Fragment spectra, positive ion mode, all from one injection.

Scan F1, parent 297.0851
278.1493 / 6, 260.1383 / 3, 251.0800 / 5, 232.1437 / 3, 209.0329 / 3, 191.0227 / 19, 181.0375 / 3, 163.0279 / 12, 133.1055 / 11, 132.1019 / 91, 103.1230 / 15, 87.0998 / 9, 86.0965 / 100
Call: Fragments with one fitting formula: 132.1019 C6H14NO2+, 103.1230 C5H15N2+, 86.0965 C5H12N+. Observed at 0.4 min.

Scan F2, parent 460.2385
249.0972 / 12 <C10H17O7+>, 238.1093 / 3, 224.7685 / 3, 177.1121 / 16 <C8H17O4+>, 145.1298 / 3, 133.0859 / 57, 117.0181 / 100 <C4H5O4+>, 90.0632 / 3, 89.0597 / 94 <C4H9O2+>, 87.0442 / 5 <C4H7O2+>, 81.9512 / 3, 73.0286 / 24 <C3H5O2+>
Call: Tentatively bis[2-[2-[2-(2-hydroxyethoxy)ethoxy]ethoxy]ethyl], O=C(OCCOCCOCCOCCO)C(=O)OCCOCCOCCOCCO (C18H34O12, [M+NH4]+). Estimated probability 0.50. Observed at 2.0 min.
Ranked candidates for C18H34O12 [M+NH4]+: bis[2-[2-[2-(2-hydroxyethoxy)ethoxy]ethoxy]ethyl], O=C(OCCOCCOCCOCCO)C(=O)OCCOCCOCCOCCO, p=50%; O=C(O)C(=O)OCCOCCOCCOCCOCCOCCOCCOCCO (in silico), p=3%; none of these, p=47%

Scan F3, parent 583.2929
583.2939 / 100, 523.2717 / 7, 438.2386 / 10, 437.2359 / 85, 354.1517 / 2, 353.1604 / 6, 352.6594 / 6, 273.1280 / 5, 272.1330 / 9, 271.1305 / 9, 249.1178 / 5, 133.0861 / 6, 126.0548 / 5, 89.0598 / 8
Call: Neutral losses: C6H10O4 to 437.2359. Fragments with one fitting formula: 126.0548 C6H8NO2+, 89.0598 C4H9O2+. Observed at 2.7 min.

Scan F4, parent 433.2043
433.2043 / 100 <C18H34NaO10+ (precursor)>, 416.2567 / 2, 415.2537 / 5, 375.1996 / 4 <C16H32NaO8+>, 352.1724 / 2, 345.1521 / 3 <C14H26NaO8+>, 221.1388 / 2, 177.1123 / 10 <C8H17O4+>, 135.0111 / 2, 134.0891 / 4, 133.0859 / 39, 131.0708 / 3, 113.0597 / 7 <C6H9O2+>, 102.0675 / 2, 90.0630 / 4, 89.0597 / 71 <C4H9O2+>, 87.0441 / 11 <C4H7O2+>, 85.0284 / 2, 80.0546 / 2, 73.0286 / 3 <C3H5O2+>, 71.0493 / 2, 59.0497 / 1
Call: Likely formula C18H34O10 ([M+Na]+, ion C18H34NaO10+). This ion alone may not settle the call. Estimated probability 0.83. Observed at 3.0 min.

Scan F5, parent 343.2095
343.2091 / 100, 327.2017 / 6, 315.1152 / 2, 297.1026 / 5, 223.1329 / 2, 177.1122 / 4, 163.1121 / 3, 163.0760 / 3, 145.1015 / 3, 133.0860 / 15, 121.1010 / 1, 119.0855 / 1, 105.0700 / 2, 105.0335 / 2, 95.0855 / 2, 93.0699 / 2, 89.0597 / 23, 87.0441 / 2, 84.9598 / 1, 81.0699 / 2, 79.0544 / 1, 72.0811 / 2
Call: Fragments with one fitting formula: 163.1121 C11H15O+, 145.1015 C11H13+, 121.1010 C9H13+, 119.0855 C9H11+, 105.0700 C8H9+, 95.0855 C7H11+, 93.0699 C7H9+, 89.0597 C4H9O2+, 87.0441 C4H7O2+, 81.0699 C6H9+, 72.0811 C4H10N+. Observed at 4.4 min.

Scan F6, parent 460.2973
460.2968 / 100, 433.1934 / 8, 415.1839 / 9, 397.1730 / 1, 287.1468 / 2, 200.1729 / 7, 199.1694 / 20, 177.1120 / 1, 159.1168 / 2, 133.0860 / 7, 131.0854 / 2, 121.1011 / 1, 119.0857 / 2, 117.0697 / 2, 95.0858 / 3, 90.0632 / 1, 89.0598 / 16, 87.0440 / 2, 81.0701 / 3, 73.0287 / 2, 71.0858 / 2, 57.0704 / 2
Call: Fragments with one fitting formula: 159.1168 C12H15+, 131.0854 C10H11+, 121.1011 C9H13+, 119.0857 C9H11+, 117.0697 C9H9+, 95.0858 C7H11+, 89.0598 C4H9O2+, 87.0440 C4H7O2+, 81.0701 C6H9+, 73.0287 C3H5O2+, 71.0858 C5H11+, 57.0704 C4H9+. Observed at 6.0 min.

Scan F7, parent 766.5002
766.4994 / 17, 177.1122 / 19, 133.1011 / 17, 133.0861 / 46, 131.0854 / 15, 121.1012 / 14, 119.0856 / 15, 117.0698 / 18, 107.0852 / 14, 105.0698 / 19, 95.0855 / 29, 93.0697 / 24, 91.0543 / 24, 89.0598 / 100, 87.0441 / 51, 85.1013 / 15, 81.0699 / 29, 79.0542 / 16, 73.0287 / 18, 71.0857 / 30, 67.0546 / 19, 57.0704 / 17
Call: Fragments with one fitting formula: 131.0854 C10H11+, 121.1012 C9H13+, 119.0856 C9H11+, 117.0698 C9H9+, 107.0852 C8H11+, 105.0698 C8H9+, 95.0855 C7H11+, 93.0697 C7H9+, 91.0543 C7H7+, 89.0598 C4H9O2+, 87.0441 C4H7O2+, 85.1013 C6H13+, 81.0699 C6H9+, 79.0542 C6H7+, 73.0287 C3H5O2+, 71.0857 C5H11+, 67.0546 C5H7+, 57.0704 C4H9+. Observed at 7.3 min.

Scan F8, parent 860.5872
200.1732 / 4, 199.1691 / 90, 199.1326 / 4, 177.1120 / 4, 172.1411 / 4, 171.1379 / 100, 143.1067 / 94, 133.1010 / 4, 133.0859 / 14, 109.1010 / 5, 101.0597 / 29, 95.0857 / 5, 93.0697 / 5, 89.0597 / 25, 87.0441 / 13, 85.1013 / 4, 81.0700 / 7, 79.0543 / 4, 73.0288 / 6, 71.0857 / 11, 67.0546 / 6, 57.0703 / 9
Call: Fragments with one fitting formula: 171.1379 C10H19O2+, 143.1067 C8H15O2+, 101.0597 C5H9O2+, 95.0857 C7H11+, 89.0597 C4H9O2+, 87.0441 C4H7O2+, 81.0700 C6H9+, 73.0288 C3H5O2+, 71.0857 C5H11+, 67.0546 C5H7+, 57.0703 C4H9+. Observed at 7.4 min.

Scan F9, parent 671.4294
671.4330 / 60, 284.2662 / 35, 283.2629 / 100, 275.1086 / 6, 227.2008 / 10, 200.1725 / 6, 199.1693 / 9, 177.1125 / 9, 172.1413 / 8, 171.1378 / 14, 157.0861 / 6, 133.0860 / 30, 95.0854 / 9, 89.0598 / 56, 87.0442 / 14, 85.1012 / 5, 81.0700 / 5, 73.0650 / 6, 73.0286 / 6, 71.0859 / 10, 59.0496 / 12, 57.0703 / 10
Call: Fragments with one fitting formula: 171.1378 C10H19O2+, 157.0861 C8H13O3+, 95.0854 C7H11+, 89.0598 C4H9O2+, 87.0442 C4H7O2+, 85.1012 C6H13+, 81.0700 C6H9+, 73.0650 C4H9O+, 73.0286 C3H5O2+, 71.0859 C5H11+, 59.0496 C3H7O+, 57.0703 C4H9+. Observed at 8.1 min.

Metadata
Organism or sample type: Homo sapiens
Instrument: Q Exactive
Study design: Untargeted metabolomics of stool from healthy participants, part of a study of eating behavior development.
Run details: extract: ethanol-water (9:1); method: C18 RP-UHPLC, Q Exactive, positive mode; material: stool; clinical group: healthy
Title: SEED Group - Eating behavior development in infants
Keywords: Metabolomics
